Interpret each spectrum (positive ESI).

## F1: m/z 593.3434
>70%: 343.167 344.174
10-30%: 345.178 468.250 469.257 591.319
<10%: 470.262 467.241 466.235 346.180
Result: Ion C33H45N4O6+, likely [M+H]+ of C33H44N4O6; structure open. Likely class: Tetrapyrroles and derivatives. (p = 0.88). It comes off at 4.5 min.
Fragment ions: 468.250 C26H34N3O5+; 467.241 C28H35O6+; 466.235 C26H32N3O5+; 343.167 C19H23N2O4+
Candidates for C33H44N4O6 [M+H]+, with the chance of each: CCC1=C(C)C(=O)NC1CC1=NC(=Cc2[nH]c(CC3NC(=O)C(CC)C3C)c(C)c2CCC(=O)O)C(CCC(=O)O)=C1C (in silico), p=0.12; CCC=C(C)C(Cc1[nH]c(C=C2N=C(CC3NC(=O)C(C)=C3CC)C(C)=C2CCC(=O)O)c(CCC(=O)O)c1C)NC=O, p=0.04; something else, p=0.84

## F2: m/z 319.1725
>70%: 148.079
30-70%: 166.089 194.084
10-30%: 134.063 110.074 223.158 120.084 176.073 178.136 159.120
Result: No confident match or formula. It comes off at 4.2 min.

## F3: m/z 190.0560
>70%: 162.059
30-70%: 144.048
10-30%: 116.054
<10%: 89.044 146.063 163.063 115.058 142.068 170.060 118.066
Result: Ion C7H12NO3S+, likely [M+H]+ of C7H11NO3S; structure open. A better scan would help confirm this. (p = 0.78). It comes off at 2.8 min.
Fragment ions: 162.059 C6H12NO2S+; 146.063 C6H12NOS+; 144.048 C6H10NOS+; 116.054 C5H10NS+; 89.044 C4H9S+
Candidates for C7H11NO3S [M+H]+, with the chance of each: CC(NC1CCSC1=O)C(=O)O, p=0.13; something else, p=0.87

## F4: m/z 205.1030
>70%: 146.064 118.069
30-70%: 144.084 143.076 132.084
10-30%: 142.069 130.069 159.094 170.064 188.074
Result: Tentative formulas, best first: C8H17N2O2S+ 0.61. Top candidate: [M+H]+ of C8H16N2O2S. Under C8H17N2O2S+: main product ions: 188.074 C8H14NO2S+, 170.064 C8H12NOS+, 146.064 C6H12NOS+, 144.084 C7H14NS+, 142.069 C7H12NS+, 132.084 C6H14NS+, 130.069 C6H12NS+, 118.069 C5H12NS+. It comes off at 2.0 min.

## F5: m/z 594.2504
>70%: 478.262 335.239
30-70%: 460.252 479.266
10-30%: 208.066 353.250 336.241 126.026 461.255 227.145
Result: Ion C26H44NO10S2+, likely [M+H]+ of C26H43NO10S2; structure open. Likely class: Steroids and steroid derivatives. (p = 0.84). It comes off at 4.1 min.
Fragment ions: 353.250 C24H33O2+; 335.239 C24H31O+; 227.145 C16H19O+; 208.066 C7H14NO4S+

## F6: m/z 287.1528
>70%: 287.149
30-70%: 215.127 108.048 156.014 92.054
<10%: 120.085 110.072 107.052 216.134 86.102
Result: Not annotated. It comes off at 3.7 min.

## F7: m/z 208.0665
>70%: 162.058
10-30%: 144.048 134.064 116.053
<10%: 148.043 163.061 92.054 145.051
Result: Ion C7H14NO4S+, likely [M+H]+ of C7H13NO4S; structure open. Likely class: Carboxylic acids and derivatives. (p = 0.83). It comes off at 2.9 min.
Fragment ions: 162.058 C6H12NO2S+; 148.043 C5H10NO2S+; 144.048 C6H10NOS+; 134.064 C5H12NOS+; 116.053 C5H10NS+

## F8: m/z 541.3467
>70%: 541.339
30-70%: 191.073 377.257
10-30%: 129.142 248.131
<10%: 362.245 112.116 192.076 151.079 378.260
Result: Ion C30H45N4O5+, likely [M+H]+ of C30H44N4O5; structure open. (p = 0.86). It comes off at 3.4 min.
Fragment ions: 541.339 precursor; 377.257 C20H33N4O3+; 362.245 C20H32N3O3+; 248.131 C14H18NO3+; 191.073 C11H11O3+

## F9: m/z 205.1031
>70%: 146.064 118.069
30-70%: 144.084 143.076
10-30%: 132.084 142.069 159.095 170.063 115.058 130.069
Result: Tentative formulas, best first: C8H17N2O2S+ 0.54. Top candidate: [M+H]+ of C8H16N2O2S. Under C8H17N2O2S+: main product ions: 170.063 C8H12NOS+, 159.095 C7H15N2S+, 146.064 C6H12NOS+, 144.084 C7H14NS+, 142.069 C7H12NS+, 132.084 C6H14NS+, 130.069 C6H12NS+, 118.069 C5H12NS+, 115.058 C6H11S+. It comes off at 2.1 min.

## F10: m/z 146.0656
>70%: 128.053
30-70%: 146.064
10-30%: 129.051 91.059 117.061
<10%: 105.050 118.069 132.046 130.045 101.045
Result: Ion C6H12NOS+, likely [M+H]+ of C6H11NOS; structure open. (p = 0.88). It comes off at 3.2 min.
Fragment ions: 146.064 precursor; 128.053 C6H10NS+; 118.069 C5H12NS+; 91.059 C4H11S+

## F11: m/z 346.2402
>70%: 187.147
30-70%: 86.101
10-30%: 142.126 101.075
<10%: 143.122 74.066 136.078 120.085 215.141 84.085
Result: Ion formula probably C21H32NO3+. A better scan would help confirm this. It comes off at 3.4 min.

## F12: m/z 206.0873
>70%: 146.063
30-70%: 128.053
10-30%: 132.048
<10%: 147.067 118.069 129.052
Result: Tentative formulas, best first: C8H16NO3S+ 0.50. Under C8H16NO3S+: fragment formulas: 146.063 C6H12NOS+, 132.048 C5H10NOS+, 128.053 C6H10NS+, 118.069 C5H12NS+. It comes off at 3.9 min.

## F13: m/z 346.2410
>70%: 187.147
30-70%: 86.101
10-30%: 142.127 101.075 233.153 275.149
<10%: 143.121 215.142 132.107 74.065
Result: Ion formula probably C21H32NO3+. A better scan would help confirm this. It comes off at 3.5 min.

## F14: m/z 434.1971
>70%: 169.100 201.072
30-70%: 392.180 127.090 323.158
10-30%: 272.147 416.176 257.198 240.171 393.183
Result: No annotation. It comes off at 1.1 min.

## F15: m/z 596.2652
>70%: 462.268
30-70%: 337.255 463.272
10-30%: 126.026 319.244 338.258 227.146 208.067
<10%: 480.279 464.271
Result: Tentatively 3-Sulfocholyltaurine, CC(CCC(=O)NCCS(=O)(=O)O)C1CCC2C3C(O)CC4CC(OS(=O)(=O)O)CCC4(C)C3CC(O)C12C or a related isomer (C26H45NO10S2, [M+H]+). Likely class: Steroids and steroid derivatives. (p = 0.53). It comes off at 4.2 min.
Fragment ions: 337.255 C24H33O+; 319.244 C24H31+; 208.067 C7H14NO4S+
Candidates for C26H45NO10S2 [M+H]+, with the chance of each: 3-Sulfocholyltaurine, CC(CCC(=O)NCCS(=O)(=O)O)C1CCC2C3C(O)CC4CC(OS(=O)(=O)O)CCC4(C)C3CC(O)C12C, p=0.40; CC(CCC(=O)NCCS(=O)(=O)O)C1CCC2C3C(OS(=O)(=O)O)CC4CC(O)CCC4(C)C3CC(O)C12C, p=0.13; CC(CCC(=O)NCCS(=O)(=O)O)C1CCC2C3C(OS(=O)(=O)O)C(O)C4CC(O)CCC4(C)C3CCC12C, p=0.06; something else, p=0.41

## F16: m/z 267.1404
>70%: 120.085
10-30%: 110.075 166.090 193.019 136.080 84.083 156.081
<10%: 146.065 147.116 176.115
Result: Ion formula probably C18H19O2+. This spectrum alone may not be enough to confirm it. Some main peaks are unassigned, so the spectrum may be mixed. It comes off at 2.4 min.

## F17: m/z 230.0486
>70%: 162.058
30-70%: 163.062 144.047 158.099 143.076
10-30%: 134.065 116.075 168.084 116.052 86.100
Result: Ion formula probably C7H13NNaO4S+. Another ion of the same compound would help confirm this. It comes off at 2.9 min.

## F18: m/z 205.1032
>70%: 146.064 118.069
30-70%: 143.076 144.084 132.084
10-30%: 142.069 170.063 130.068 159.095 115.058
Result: Tentative formulas, best first: C8H17N2O2S+ 0.58. Top candidate: [M+H]+ of C8H16N2O2S. Under C8H17N2O2S+: peaks explained: 170.063 C8H12NOS+, 159.095 C7H15N2S+, 146.064 C6H12NOS+, 144.084 C7H14NS+, 142.069 C7H12NS+, 132.084 C6H14NS+, 130.068 C6H12NS+, 118.069 C5H12NS+, 115.058 C6H11S+. It comes off at 2.1 min.

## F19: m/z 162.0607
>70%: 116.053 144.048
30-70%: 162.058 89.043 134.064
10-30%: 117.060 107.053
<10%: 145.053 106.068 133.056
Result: Ion C6H12NO2S+, likely [M+H]+ of C6H11NO2S; structure open. (p = 0.83). It comes off at 2.8 min.
Fragment ions: 162.058 precursor; 144.048 C6H10NOS+; 134.064 C5H12NOS+; 116.053 C5H10NS+; 107.053 C4H11OS+; 106.068 C4H12NS+; 89.043 C4H9S+

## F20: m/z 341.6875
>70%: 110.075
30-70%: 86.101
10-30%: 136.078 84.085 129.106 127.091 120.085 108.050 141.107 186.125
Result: Unassigned. It comes off at 3.1 min.

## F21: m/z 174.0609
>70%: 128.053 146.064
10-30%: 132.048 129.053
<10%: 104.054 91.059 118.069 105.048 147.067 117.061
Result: Ion formula probably C7H12NO2S+. (p = 0.51). It comes off at 3.2 min.
Fragment ions: 146.064 C6H12NOS+; 132.048 C5H10NOS+; 128.053 C6H10NS+; 118.069 C5H12NS+; 104.054 C4H10NS+; 91.059 C4H11S+
Candidates for C7H13NO3S [M+H-H2O]+, with the chance of each: N-acetyl-dl-methionine, CSCCC(NC(C)=O)C(=O)O, p=0.21; something else, p=0.79

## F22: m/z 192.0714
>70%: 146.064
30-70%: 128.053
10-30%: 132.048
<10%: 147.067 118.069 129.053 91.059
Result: Ion formula probably C7H14NO3S+. A better scan would help confirm this. (p = 0.66). It comes off at 3.2 min.
Fragment ions: 146.064 C6H12NOS+; 132.048 C5H10NOS+; 128.053 C6H10NS+; 118.069 C5H12NS+
Candidates for C7H13NO3S [M+H]+, with the chance of each: N-acetyl-dl-methionine, CSCCC(NC(C)=O)C(=O)O, p=0.33; CC(=O)CNC(CCS)C(=O)O, p=0.03; something else, p=0.64

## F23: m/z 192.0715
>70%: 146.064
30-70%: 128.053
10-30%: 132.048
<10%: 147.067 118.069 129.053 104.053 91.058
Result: Ion C7H14NO3S+, likely [M+H]+ of C7H13NO3S; structure open. A better scan would help confirm this. (p = 0.78). It comes off at 3.2 min.
Fragment ions: 146.064 C6H12NOS+; 132.048 C5H10NOS+; 128.053 C6H10NS+; 118.069 C5H12NS+
Candidates for C7H13NO3S [M+H]+, with the chance of each: N-acetyl-dl-methionine, CSCCC(NC(C)=O)C(=O)O, p=0.37; CC(=O)CNC(CCS)C(=O)O, p=0.03; something else, p=0.60

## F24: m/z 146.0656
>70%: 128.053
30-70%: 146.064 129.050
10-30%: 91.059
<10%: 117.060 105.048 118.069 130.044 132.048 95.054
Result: Ion C6H12NOS+, likely [M+H]+ of C6H11NOS; structure open. A better scan would help confirm this. (p = 0.78). It comes off at 3.2 min.
Fragment ions: 146.064 precursor; 132.048 C5H10NOS+; 128.053 C6H10NS+; 118.069 C5H12NS+; 91.059 C4H11S+

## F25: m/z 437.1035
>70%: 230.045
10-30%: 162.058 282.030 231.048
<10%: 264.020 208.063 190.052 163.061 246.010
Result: Tentative formulas, best first: C19H21N2O8S+ 0.13. It comes off at 2.9 min.

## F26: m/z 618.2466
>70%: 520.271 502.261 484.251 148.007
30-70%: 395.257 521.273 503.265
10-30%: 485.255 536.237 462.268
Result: Ion formula probably C26H45NNaO10S2+. Another ion of the same compound would help confirm this. (p = 0.69). It comes off at 4.2 min.
Fragment ions: 520.271 C26H43NNaO6S+; 148.007 C4H6NO3S+

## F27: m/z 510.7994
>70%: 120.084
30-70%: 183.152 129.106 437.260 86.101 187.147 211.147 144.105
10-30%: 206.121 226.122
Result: Unknown. It comes off at 3.6 min.

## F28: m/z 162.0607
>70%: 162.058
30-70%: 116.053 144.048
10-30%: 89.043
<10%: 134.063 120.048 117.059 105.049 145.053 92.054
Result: Ion C6H12NO2S+, likely [M+H]+ of C6H11NO2S; structure open. (p = 0.85). It comes off at 3.5 min.
Fragment ions: 162.058 precursor; 144.048 C6H10NOS+; 134.063 C5H12NOS+; 120.048 C4H10NOS+; 116.053 C5H10NS+; 89.043 C4H9S+

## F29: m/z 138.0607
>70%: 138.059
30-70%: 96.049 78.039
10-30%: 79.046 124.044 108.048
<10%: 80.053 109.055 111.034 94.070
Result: Neutral losses: C2H2O to 96.049, C2H4O2 to 78.039. It comes off at 2.6 min.

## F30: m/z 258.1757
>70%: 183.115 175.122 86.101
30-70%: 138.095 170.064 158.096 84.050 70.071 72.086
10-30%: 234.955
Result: Not annotated. It comes off at 2.7 min.

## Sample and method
Sample origin: Mus musculus
MS platform: impact
Study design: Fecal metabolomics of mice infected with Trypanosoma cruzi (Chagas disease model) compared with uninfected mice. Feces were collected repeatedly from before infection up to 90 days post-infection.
Time: day 35 post-infection
Latitude and longitude as deposited: 32.84 N, 117.26 W
Health: healthy
Treatment: uninfected control
Infection phase: post
Material: feces
Method: LC-MS C18 positive ESI, maXis Impact
Extract: 50% methanol
MassIVE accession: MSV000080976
